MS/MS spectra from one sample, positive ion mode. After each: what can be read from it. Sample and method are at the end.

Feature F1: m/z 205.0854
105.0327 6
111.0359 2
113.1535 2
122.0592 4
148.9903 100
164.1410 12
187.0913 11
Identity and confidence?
Best ion formula, uncertain: C12H13O3+. A better scan would help confirm this. Much of the strong signal is not assigned to this ion. RT 2025 s.

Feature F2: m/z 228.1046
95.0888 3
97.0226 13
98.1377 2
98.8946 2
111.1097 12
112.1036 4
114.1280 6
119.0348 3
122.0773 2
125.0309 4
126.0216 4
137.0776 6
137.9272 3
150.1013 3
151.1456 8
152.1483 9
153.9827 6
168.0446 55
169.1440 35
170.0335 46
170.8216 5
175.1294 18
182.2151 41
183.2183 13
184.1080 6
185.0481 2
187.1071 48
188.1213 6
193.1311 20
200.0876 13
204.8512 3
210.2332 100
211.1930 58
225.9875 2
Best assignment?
Fragments with one fitting formula: 114.1280 C7H16N+. RT 2041 s.

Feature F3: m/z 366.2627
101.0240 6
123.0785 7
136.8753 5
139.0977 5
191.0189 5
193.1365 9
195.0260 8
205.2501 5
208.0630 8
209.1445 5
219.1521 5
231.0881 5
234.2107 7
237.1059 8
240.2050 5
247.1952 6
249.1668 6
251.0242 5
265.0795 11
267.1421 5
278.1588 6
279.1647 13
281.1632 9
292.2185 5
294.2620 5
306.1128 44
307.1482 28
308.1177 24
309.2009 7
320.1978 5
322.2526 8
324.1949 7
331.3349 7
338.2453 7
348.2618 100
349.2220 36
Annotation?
Best ion formula, uncertain: C21H36NO4+. Much of the strong signal is not assigned to this ion. RT 2020 s.

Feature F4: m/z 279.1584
149.0232 100 C8H5O3+
279.1548 3
What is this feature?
Ion C16H23O4+, likely [M+H]+ of C16H22O4; structure open. Class: Benzene and substituted derivatives. RT 2037 s.
Possible structures for C16H22O4 [M+H]+ (probability): Dibutyl phthalate, CCCCOC(=O)c1ccccc1C(=O)OCCCC (27%); Octyl hydrogen phthalate, CCCCCCCCOC(=O)c1ccccc1C(=O)O (8%); Diisobutyl phthalate, CC(C)COC(=O)c1ccccc1C(=O)OCC(C)C (7%); none of these (58%)

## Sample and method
Species: Homo sapiens
Mass spectrometer: LTQ Velos ETD
Preparation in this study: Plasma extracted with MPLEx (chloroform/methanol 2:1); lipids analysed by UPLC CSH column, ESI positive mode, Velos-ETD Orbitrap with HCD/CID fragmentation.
Method: LC-MS/MS lipidomics, positive mode
Material: blood plasma
Clinical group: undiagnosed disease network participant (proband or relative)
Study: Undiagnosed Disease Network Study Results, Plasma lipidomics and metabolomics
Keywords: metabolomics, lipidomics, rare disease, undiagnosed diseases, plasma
